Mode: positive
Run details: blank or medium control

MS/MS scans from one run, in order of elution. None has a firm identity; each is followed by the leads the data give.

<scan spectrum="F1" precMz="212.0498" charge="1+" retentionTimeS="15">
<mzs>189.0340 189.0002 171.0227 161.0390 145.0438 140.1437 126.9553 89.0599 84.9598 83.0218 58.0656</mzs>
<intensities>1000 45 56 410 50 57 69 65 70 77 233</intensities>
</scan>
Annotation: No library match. No confident formula.

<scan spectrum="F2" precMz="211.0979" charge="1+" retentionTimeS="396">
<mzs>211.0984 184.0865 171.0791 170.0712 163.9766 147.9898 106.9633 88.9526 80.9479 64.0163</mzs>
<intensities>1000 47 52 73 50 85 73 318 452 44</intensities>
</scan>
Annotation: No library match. No confident formula. Precursor loses HCN to 184.0865.

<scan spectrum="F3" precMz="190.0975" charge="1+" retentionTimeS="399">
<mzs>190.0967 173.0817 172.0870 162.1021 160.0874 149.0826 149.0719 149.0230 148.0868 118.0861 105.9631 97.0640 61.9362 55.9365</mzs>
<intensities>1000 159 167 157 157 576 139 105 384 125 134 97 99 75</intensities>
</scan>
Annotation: Ion C10H12N3O+, likely [M+H]+ of C10H11N3O; structure open.

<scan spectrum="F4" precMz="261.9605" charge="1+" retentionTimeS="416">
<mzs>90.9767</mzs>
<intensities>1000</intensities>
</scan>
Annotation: Likely inorganic or metal-containing ion. Estimated probability 0.80.
